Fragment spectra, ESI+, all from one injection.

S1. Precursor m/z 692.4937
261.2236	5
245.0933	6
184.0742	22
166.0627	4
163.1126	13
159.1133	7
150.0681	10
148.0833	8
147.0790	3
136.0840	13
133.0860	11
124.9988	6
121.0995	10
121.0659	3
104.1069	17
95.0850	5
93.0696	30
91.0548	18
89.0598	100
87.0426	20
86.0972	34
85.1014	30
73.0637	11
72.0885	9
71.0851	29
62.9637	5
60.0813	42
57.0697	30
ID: Ion formula probably C36H70NO11+. (p = 0.57). It comes off at 5.0 min.
Assigned peaks: 57.0697 C4H9+; 71.0851 C5H11+; 85.1014 C6H13+; 89.0598 C4H9O2+; 91.0548 C7H7+; 93.0696 C7H9+; 95.0850 C7H11+; 133.0860 C6H13O3+

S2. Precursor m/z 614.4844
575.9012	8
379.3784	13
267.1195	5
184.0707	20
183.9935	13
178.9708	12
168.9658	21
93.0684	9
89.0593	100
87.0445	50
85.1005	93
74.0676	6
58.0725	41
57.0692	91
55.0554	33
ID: Ion C31H68NO10+, likely [M+NH4]+ of C31H64O10; structure open. Class: Organooxygen compounds. (p = 0.79). It comes off at 5.0 min.
Assigned peaks: 57.0692 C4H9+; 85.1005 C6H13+; 87.0445 C4H7O2+; 89.0593 C4H9O2+
Chance of each structure for C31H64O10 [M+NH4]+: CCCCCCCCCCCCCOCCOCCOCCOCCOCCOCCOCCOCCOCCO (0.46); something else (0.54)

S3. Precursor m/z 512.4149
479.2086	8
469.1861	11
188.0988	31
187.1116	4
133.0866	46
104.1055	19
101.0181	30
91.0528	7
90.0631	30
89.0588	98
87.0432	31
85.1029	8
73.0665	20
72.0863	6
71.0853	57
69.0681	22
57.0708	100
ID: Ion C26H58NO8+, likely [M+NH4]+ of C26H54O8; structure open. A better scan would help confirm this. (p = 0.77). It comes off at 5.0 min.
Assigned peaks: 57.0708 C4H9+; 71.0853 C5H11+; 87.0432 C4H7O2+; 89.0588 C4H9O2+; 133.0866 C6H13O3+; 187.1116 C13H15O+
Chance of each structure for C26H54O8 [M+NH4]+: Dodecylheptaglycol, CCCCCCCCCCCCOCCOCCOCCOCCOCCOCCOCCO (0.35); something else (0.65)

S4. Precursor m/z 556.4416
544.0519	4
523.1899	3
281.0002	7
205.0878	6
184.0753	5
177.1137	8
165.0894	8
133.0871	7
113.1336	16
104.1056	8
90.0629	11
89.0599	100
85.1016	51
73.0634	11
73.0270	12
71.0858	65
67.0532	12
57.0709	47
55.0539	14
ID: Ion C28H62NO9+, likely [M+NH4]+ of C28H58O9; structure open. A better scan would help confirm this. (p = 0.86). It comes off at 5.0 min.
Assigned peaks: 55.0539 C4H7+; 71.0858 C5H11+; 85.1016 C6H13+; 89.0599 C4H9O2+
Chance of each structure for C28H58O9 [M+NH4]+: Octaethylene glycol monododecyl ether, CCCCCCCCCCCCOCCOCCOCCOCCOCCOCCOCCOCCO (0.45); CCCCCCOCCOCCOCCOCCOCCOCCOCCOCCOCCCCCC (0.13); something else (0.42)

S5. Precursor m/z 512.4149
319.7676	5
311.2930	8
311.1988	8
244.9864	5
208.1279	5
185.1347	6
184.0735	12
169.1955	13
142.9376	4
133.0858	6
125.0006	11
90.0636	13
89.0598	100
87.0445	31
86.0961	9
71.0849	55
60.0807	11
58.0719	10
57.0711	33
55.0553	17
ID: Ion C26H58NO8+, likely [M+NH4]+ of C26H54O8; structure open. (p = 0.74). It comes off at 5.0 min.
Assigned peaks: 71.0849 C5H11+; 87.0445 C4H7O2+; 89.0598 C4H9O2+; 133.0858 C6H13O3+; 169.1955 C12H25+; 184.0735 C9H12O4+•
Chance of each structure for C26H54O8 [M+NH4]+: Dodecylheptaglycol, CCCCCCCCCCCCOCCOCCOCCOCCOCCOCCOCCO (0.46); something else (0.54)

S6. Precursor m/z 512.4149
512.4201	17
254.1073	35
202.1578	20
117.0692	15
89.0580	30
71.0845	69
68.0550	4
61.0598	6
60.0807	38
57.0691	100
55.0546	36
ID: Ion formula probably C26H58NO8+. (p = 0.74). It comes off at 5.0 min.
Assigned peaks: 55.0546 C4H7+; 57.0691 C4H9+; 117.0692 C9H9+; 202.1578 C14H20N+; 512.4201 precursor

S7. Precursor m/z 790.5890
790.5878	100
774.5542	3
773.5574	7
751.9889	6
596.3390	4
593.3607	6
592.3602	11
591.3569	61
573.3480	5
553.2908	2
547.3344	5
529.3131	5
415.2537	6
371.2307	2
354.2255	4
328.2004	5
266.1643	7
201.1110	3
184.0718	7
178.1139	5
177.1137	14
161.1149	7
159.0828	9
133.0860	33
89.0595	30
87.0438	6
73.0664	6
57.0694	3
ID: Ion formula probably C39H84NO14+. (p = 0.57). It comes off at 5.1 min.
Assigned peaks: 57.0694 C4H9+; 87.0438 C4H7O2+; 89.0595 C4H9O2+; 133.0860 C6H13O3+; 201.1110 C10H17O4+; 354.2255 C19H32NO5+; 415.2537 C18H39O10+; 547.3344 C24H51O13+; 591.3569 C26H55O14+ (C13H29N lost); 773.5574 C39H81O14+ (NH3 lost); 774.5542 C38H80NO14+ (CH4 lost); 790.5878 precursor

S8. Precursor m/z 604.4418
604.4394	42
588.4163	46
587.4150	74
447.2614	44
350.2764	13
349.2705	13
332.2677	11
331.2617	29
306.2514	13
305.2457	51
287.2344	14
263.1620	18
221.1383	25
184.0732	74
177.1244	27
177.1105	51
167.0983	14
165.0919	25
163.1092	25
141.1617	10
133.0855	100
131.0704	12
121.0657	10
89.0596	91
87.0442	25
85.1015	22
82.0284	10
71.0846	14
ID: Mass differences fit NH3 to 587.4150. Low-mass fragments fit 131.0704 C6H11O3+, 89.0596 C4H9O2+, 87.0442 C4H7O2+, 85.1015 C6H13+, 82.0284 C4H4NO+, 71.0846 C5H11+. It comes off at 5.1 min.

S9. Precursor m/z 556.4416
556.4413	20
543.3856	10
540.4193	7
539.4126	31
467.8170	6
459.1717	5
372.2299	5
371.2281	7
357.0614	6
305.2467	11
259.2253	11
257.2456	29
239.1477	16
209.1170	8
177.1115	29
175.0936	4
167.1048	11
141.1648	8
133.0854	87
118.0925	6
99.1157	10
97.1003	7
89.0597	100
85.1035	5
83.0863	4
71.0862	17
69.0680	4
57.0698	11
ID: Tentatively Octaethylene glycol monododecyl ether, CCCCCCCCCCCCOCCOCCOCCOCCOCCOCCOCCOCCO or a related isomer (C28H58O9, [M+NH4]+). (p = 0.61). It comes off at 5.1 min.
Assigned peaks: 57.0698 C4H9+; 71.0862 C5H11+; 83.0863 C6H11+; 89.0597 C4H9O2+; 97.1003 C7H13+; 133.0854 C6H13O3+; 177.1115 C8H17O4+; 209.1170 C12H17O3+; 239.1477 C10H23O6+; 259.2253 C15H31O3+; 305.2467 C20H33O2+; 371.2281 C16H35O9+ (C12H27N lost); 539.4126 C28H59O9+ (NH3 lost); 556.4413 precursor
Chance of each structure for C28H58O9 [M+NH4]+: Octaethylene glycol monododecyl ether, CCCCCCCCCCCCOCCOCCOCCOCCOCCOCCOCCOCCO (0.61); CC(C)CC(C)CC(CC(C)C)OCCOCCOCCOCCOCCOCCOCCOCCO (0.03); something else (0.36)

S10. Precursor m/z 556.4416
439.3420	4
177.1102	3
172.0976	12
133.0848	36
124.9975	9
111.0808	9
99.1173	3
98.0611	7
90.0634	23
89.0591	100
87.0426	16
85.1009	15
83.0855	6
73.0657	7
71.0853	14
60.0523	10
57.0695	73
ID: Likely Octaethylene glycol monododecyl ether, CCCCCCCCCCCCOCCOCCOCCOCCOCCOCCOCCOCCO or a close isomer (C28H58O9, [M+NH4]+). Class: Organooxygen compounds. (p = 0.71). It comes off at 5.1 min.
Assigned peaks: 57.0695 C4H9+; 71.0853 C5H11+; 73.0657 C4H9O+; 83.0855 C6H11+; 85.1009 C6H13+; 89.0591 C4H9O2+; 111.0808 C7H11O+; 172.0976 C8H14NO3+
Chance of each structure for C28H58O9 [M+NH4]+: Octaethylene glycol monododecyl ether, CCCCCCCCCCCCOCCOCCOCCOCCOCCOCCOCCOCCO (0.71); something else (0.29)

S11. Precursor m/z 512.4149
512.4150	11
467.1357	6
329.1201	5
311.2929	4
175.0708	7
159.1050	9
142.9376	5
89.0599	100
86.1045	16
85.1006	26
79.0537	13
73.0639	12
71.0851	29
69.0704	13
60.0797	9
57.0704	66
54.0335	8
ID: Tentatively Dodecylheptaglycol, CCCCCCCCCCCCOCCOCCOCCOCCOCCOCCOCCO or a related isomer (C26H54O8, [M+NH4]+). Class: Organooxygen compounds. (p = 0.51). It comes off at 5.1 min.
Assigned peaks: 57.0704 C4H9+; 69.0704 C5H9+; 71.0851 C5H11+; 73.0639 C4H9O+; 79.0537 C6H7+; 85.1006 C6H13+; 89.0599 C4H9O2+; 512.4150 precursor
Chance of each structure for C26H54O8 [M+NH4]+: Dodecylheptaglycol, CCCCCCCCCCCCOCCOCCOCCOCCOCCOCCOCCO (0.51); something else (0.49)

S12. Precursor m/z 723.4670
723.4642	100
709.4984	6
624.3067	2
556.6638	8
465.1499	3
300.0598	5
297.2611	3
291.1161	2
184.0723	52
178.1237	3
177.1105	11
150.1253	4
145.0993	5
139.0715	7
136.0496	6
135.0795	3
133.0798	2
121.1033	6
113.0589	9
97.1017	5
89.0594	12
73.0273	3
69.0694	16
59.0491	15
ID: Low-mass fragments fit 97.1017 C7H13+, 89.0594 C4H9O2+, 69.0694 C5H9+, 59.0491 C3H7O+. It comes off at 5.1 min.

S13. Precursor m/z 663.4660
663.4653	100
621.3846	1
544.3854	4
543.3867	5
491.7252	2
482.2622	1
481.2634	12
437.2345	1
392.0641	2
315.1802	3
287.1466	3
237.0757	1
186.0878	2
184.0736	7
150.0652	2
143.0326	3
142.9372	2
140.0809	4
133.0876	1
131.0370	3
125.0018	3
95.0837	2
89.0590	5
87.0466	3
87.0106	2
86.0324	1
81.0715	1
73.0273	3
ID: Low-mass fragments fit 140.0809 C6H10N3O+, 89.0590 C4H9O2+. It comes off at 5.2 min.

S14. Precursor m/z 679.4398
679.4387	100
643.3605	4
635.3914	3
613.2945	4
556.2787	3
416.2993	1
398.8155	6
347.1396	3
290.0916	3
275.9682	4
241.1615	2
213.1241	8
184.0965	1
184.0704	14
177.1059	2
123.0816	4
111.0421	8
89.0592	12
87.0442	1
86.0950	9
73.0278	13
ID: Low-mass fragments fit 89.0592 C4H9O2+, 87.0442 C4H7O2+, 73.0278 C3H5O2+. It comes off at 5.2 min.

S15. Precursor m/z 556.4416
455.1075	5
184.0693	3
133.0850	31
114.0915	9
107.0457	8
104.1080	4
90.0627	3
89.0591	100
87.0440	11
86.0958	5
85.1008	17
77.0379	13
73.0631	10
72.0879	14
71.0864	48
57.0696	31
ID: Likely Octaethylene glycol monododecyl ether, CCCCCCCCCCCCOCCOCCOCCOCCOCCOCCOCCOCCO or a close isomer (C28H58O9, [M+NH4]+). (p = 0.72). It comes off at 5.2 min.
Assigned peaks: 57.0696 C4H9+; 71.0864 C5H11+; 77.0379 C6H5+; 85.1008 C6H13+; 87.0440 C4H7O2+; 89.0591 C4H9O2+; 133.0850 C6H13O3+
Chance of each structure for C28H58O9 [M+NH4]+: Octaethylene glycol monododecyl ether, CCCCCCCCCCCCOCCOCCOCCOCCOCCOCCOCCOCCO (0.72); something else (0.28)

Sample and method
Organism: Tunicata
Instrument: 6545 Q-TOF LC/MS
Preparation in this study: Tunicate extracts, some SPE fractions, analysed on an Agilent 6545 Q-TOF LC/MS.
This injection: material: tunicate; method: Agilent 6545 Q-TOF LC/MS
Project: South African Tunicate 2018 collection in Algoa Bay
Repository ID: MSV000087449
